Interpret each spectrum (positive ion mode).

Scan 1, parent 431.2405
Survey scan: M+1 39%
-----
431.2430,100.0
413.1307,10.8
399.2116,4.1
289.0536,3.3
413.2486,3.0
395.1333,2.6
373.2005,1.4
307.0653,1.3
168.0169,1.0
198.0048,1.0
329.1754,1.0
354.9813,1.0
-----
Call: Best ion formula, uncertain: C23H36NaO6+. This ion alone may not settle the call. Retention time: 11.3 min. Collision energy 32.

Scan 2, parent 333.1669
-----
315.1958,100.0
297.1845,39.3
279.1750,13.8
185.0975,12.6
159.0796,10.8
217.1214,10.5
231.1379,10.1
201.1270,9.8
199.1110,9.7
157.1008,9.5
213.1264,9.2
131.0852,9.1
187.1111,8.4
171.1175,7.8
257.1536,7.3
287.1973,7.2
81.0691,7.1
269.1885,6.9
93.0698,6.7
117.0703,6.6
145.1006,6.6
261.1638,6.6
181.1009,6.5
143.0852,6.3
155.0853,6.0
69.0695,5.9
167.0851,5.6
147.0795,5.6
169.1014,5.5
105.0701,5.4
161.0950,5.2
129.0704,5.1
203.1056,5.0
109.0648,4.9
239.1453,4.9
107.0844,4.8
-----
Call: Best ion formula, uncertain: C17H26NaO5+. This ion alone may not settle the call. Some main peaks are unassigned, so the spectrum may be mixed. The spectrum may be mixed. Retention time: 11.3 min. Collision energy 32.

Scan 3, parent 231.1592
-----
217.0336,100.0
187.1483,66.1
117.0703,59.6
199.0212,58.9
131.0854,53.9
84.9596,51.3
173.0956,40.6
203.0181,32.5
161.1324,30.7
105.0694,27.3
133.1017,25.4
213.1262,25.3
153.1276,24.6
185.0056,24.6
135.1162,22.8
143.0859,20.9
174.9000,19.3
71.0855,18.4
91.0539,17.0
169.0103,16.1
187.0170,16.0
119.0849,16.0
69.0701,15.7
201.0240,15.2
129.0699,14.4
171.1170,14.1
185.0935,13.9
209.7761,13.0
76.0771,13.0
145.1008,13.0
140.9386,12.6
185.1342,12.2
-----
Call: Best ion formula, uncertain: C12H23O4+. The call may need more than this one scan. The spectrum may be mixed. Retention time: 11.3 min. Collision energy 32.

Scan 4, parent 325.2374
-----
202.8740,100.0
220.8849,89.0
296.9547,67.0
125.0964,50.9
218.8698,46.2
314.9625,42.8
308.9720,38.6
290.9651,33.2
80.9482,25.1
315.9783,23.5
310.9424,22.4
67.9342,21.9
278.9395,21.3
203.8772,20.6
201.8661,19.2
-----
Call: Composition C19H33O4+; not identified further. A better scan would help confirm this. Some main peaks are unassigned, so the spectrum may be mixed. The spectrum may be mixed. Retention time: 11.3 min. Collision energy 32.

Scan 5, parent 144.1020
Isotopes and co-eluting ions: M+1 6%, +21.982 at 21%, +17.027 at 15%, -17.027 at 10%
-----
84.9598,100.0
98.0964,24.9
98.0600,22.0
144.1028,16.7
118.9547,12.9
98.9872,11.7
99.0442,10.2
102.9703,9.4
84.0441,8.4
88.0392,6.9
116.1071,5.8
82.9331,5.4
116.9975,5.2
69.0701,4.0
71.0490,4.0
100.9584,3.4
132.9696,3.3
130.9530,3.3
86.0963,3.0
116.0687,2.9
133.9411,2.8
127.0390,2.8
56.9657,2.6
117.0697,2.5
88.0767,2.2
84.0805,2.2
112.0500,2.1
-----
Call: Composition C7H14NO2+; not identified further. Some main peaks are unassigned, so the spectrum may be mixed. Retention time: 11.3 min. Collision energy 32.

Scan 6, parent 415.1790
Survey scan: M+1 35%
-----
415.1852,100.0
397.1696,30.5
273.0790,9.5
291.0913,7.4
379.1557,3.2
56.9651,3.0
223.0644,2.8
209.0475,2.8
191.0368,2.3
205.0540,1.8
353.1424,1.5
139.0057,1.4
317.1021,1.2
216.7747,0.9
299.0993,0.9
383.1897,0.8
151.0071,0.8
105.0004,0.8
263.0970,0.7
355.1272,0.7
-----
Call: Likely metal adduct ion. Estimated probability 0.50. Retention time: 11.3 min. Collision energy 32.

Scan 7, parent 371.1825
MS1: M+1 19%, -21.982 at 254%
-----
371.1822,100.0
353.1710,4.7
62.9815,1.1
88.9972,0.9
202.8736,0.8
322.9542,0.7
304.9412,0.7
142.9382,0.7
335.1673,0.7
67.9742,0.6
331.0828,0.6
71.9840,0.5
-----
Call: Best ion formula, uncertain: C20H28NaO5+. A better scan would help confirm this. Retention time: 11.4 min. Collision energy 32.

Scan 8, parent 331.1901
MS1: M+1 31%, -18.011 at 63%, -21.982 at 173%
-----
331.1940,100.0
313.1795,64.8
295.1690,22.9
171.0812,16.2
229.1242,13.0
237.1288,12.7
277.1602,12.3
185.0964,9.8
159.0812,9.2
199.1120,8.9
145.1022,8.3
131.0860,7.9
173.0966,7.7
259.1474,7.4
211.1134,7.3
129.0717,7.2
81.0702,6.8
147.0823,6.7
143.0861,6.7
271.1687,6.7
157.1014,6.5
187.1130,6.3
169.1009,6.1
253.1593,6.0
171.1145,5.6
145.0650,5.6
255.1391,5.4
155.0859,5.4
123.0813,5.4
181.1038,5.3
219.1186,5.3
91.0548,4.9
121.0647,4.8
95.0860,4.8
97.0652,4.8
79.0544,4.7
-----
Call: Mass differences fit H2O to 313.1795, 2 H2O to 295.1690, C2H4O2 to 271.1687. By mass alone: 169.1009 C13H13+, 157.1014 C12H13+, 155.0859 C12H11+, 143.0861 C11H11+, 131.0860 C10H11+, 121.0647 C8H9O+, 97.0652 C6H9O+, 95.0860 C7H11+, 91.0548 C7H7+, 81.0702 C6H9+, 79.0544 C6H7+. Retention time: 11.4 min. Collision energy 32.

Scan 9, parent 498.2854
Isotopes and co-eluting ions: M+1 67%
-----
498.2855,100.0 "C29H40NO6+ (precursor)"
234.0750,8.0
480.2749,7.4 "C29H38NO5+"
93.0695,7.3 "C7H9+"
370.1998,6.9
188.0694,3.9
67.0544,3.4 "C5H7+"
91.0544,3.4 "C7H7+"
452.2822,3.2
324.1952,3.1 "C21H26NO2+"
83.0848,3.0 "C6H11+"
111.0802,2.8 "C7H11O+"
160.0605,2.6 "C6H10NO4+"
356.1978,2.4 "C22H28O4+•"
72.0454,2.4 "C3H6NO+"
81.0695,2.2 "C6H9+"
69.0691,2.1 "C5H9+"
206.0812,2.0 "C11H12NO3+"
114.0559,1.9 "C5H8NO2+"
161.0574,1.9
96.1278,1.9
148.9940,1.8
-----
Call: Composition C29H40NO6+; not identified further. Estimated probability 0.97. Retention time: 11.4 min. Collision energy 32.

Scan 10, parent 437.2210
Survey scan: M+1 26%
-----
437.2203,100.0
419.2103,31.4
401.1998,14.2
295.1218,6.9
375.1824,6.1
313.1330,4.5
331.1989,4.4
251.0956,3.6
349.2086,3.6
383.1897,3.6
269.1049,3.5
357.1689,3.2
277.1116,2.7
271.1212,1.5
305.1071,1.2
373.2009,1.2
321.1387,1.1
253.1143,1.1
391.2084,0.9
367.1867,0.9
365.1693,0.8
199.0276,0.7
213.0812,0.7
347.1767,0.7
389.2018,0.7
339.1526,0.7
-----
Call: Mass differences fit H2O to 419.2103, 2 H2O to 401.1998, 3 H2O to 383.1897. Retention time: 11.4 min. Collision energy 32.

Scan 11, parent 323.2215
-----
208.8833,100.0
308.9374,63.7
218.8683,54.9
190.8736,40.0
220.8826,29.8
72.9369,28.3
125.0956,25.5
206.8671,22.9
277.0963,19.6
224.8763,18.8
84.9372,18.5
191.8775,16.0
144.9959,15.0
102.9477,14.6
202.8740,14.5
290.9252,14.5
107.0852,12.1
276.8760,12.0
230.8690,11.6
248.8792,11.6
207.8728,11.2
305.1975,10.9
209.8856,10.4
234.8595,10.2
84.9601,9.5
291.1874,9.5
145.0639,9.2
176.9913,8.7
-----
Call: Composition C19H31O4+; not identified further. A better scan would help confirm this. Some main peaks are unassigned, so the spectrum may be mixed. The spectrum may be mixed. Retention time: 11.4 min. Collision energy 32.

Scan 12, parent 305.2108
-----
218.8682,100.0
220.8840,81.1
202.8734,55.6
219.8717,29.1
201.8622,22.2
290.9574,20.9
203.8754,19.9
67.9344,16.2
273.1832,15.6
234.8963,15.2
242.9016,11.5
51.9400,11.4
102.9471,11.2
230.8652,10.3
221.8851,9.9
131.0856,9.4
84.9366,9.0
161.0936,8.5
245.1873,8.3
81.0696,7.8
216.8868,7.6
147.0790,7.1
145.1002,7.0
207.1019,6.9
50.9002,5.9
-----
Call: Composition C19H29O3+; not identified further. A better scan would help confirm this. Some main peaks are unassigned, so the spectrum may be mixed. The spectrum may be mixed. Retention time: 11.4 min. Collision energy 32.

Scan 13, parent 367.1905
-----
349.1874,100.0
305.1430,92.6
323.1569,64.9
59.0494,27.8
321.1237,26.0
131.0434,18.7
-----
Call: Composition C23H27O4+; not identified further. A better scan would help confirm this. The spectrum may be mixed. Retention time: 11.4 min. Collision energy 32.

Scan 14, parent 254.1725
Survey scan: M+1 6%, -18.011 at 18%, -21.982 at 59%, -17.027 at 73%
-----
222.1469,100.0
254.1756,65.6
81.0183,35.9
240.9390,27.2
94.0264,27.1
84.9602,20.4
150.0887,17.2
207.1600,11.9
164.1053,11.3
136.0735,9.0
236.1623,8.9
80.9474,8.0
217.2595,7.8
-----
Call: Mass differences fit CH4O to 222.1469. Formula candidates: C12H25NNaO3+ 0.34. Retention time: 11.4 min. Collision energy 32.

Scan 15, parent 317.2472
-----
299.1981,100.0
159.1172,32.5 "C12H15+"
203.0805,31.5
201.1272,25.2 "C14H17O+"
205.1232,23.4 "C13H17O2+"
131.0865,20.5 "C10H11+"
281.1912,19.8
271.2073,17.6
187.1135,16.9
201.0459,16.8
145.1022,16.5 "C11H13+"
81.0701,15.5 "C6H9+"
169.1021,15.5 "C13H13+"
93.0705,15.3 "C7H9+"
95.0861,14.3 "C7H11+"
105.0703,13.4 "C8H9+"
259.1691,12.5 "C17H23O2+"
171.1184,11.9
143.0863,11.1 "C11H11+"
55.0547,11.0 "C4H7+"
117.0707,10.5 "C9H9+"
91.0546,10.5 "C7H7+"
69.0701,10.4 "C5H9+"
302.9430,10.2
219.1386,10.2 "C14H19O2+"
147.0814,10.2 "C10H11O+"
84.9601,10.0
119.0857,9.6 "C9H11+"
121.0646,9.3 "C8H9O+"
107.0854,9.3 "C8H11+"
183.1204,8.6
133.1011,8.3 "C10H13+"
147.1182,8.3
185.1329,8.0 "C14H17+"
177.1273,7.7 "C12H17O+"
173.0485,7.2
-----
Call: Composition C21H33O2+; not identified further. Estimated probability 1.00. The spectrum may be mixed. Retention time: 11.4 min. Collision energy 32.

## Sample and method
Sample origin: Homo sapiens
Acquired on: Thermo Q Exactive HF-X Orbitrap
Run details: birth outcome: Not-live birth; clinical group: normal semen quality; material: seminal plasma; seminal quality: NSQ; chromatography: Reversed phase; Acquity UPLC HSS T3 C18 (100 x 2.1mm, 1.8um)
Study: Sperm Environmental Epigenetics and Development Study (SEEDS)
